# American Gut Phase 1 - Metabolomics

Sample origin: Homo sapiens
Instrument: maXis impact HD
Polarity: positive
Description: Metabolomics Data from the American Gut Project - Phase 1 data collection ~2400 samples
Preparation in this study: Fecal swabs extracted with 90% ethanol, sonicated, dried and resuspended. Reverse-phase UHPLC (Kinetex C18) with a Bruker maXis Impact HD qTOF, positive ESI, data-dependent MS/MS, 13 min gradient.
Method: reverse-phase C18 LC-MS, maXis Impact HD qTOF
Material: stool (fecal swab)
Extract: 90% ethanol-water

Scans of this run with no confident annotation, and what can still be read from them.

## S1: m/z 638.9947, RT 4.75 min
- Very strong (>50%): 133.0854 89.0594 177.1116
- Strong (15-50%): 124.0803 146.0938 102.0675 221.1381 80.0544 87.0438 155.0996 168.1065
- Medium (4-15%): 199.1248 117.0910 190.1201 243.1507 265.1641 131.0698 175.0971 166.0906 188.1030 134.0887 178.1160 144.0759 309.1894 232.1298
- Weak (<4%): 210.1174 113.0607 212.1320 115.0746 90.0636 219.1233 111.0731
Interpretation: Low-mass fragments fit 117.0910 C6H13O2+, 89.0594 C4H9O2+, 87.0438 C4H7O2+. Commonly read as 89.0594 (polyethylene glycol unit), though other structures fit.

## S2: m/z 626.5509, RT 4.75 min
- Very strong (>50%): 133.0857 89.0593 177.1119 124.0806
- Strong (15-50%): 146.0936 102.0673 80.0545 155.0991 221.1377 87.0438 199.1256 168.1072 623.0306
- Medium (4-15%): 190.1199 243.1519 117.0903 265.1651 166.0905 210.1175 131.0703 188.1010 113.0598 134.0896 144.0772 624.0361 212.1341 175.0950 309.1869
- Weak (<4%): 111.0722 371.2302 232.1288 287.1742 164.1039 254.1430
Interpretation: Low-mass fragments fit 131.0703 C6H11O3+, 113.0598 C6H9O2+, 89.0593 C4H9O2+, 87.0438 C4H7O2+. Commonly read as 89.0593 (polyethylene glycol unit), though other structures fit.

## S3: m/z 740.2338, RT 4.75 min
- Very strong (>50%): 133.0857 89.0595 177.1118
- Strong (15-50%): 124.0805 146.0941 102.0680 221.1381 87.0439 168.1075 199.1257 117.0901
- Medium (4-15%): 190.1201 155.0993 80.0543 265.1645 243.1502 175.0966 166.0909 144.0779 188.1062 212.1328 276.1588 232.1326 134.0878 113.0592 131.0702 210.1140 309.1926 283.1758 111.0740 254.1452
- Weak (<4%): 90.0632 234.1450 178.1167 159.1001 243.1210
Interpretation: Low-mass fragments fit 89.0595 C4H9O2+, 87.0439 C4H7O2+. Commonly read as 89.0595 (polyethylene glycol unit), though other structures fit.

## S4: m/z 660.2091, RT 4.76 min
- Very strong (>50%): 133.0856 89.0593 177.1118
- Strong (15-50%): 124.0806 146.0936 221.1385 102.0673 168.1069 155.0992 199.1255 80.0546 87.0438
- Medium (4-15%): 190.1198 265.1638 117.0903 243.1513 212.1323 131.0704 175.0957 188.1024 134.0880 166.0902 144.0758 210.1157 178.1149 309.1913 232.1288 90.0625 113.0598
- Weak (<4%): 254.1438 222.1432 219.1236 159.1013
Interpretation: Low-mass fragments fit 144.0758 C5H10N3O2+, 131.0704 C6H11O3+, 89.0593 C4H9O2+, 87.0438 C4H7O2+. Commonly read as 89.0593 (polyethylene glycol unit), though other structures fit.

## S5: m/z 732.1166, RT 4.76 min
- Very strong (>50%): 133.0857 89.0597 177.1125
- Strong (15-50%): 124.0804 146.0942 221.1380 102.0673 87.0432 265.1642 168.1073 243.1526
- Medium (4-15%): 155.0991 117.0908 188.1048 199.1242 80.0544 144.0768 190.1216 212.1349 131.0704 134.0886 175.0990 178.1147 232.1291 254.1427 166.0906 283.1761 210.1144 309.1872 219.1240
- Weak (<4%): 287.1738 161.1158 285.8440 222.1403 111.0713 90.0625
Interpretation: Low-mass fragments fit 131.0704 C6H11O3+, 89.0597 C4H9O2+, 87.0432 C4H7O2+. Commonly read as 89.0597 (polyethylene glycol unit), though other structures fit.

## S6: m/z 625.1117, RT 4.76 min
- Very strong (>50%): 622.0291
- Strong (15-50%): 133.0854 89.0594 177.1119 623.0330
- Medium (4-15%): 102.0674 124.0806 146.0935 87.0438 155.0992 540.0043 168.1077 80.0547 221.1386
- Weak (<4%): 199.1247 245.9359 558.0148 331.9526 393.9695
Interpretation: Low-mass fragments fit 89.0594 C4H9O2+, 87.0438 C4H7O2+. Commonly read as 89.0594 (polyethylene glycol unit), though other structures fit.

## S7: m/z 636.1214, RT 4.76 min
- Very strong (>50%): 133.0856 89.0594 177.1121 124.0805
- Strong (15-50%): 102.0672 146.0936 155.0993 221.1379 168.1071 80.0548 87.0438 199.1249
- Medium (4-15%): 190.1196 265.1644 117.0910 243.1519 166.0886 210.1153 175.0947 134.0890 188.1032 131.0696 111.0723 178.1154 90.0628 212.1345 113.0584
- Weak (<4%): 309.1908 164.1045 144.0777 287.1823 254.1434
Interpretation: Low-mass fragments fit 117.0910 C6H13O2+, 89.0594 C4H9O2+, 87.0438 C4H7O2+. Commonly read as 89.0594 (polyethylene glycol unit), though other structures fit.

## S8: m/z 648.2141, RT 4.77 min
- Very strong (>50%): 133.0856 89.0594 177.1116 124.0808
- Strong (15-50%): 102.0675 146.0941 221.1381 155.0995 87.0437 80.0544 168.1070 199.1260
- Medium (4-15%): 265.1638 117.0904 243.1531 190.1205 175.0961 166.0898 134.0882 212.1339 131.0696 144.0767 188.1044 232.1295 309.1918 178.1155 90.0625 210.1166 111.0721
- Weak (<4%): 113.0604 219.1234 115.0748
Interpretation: Low-mass fragments fit 89.0594 C4H9O2+, 87.0437 C4H7O2+. Commonly read as 89.0594 (polyethylene glycol unit), though other structures fit.
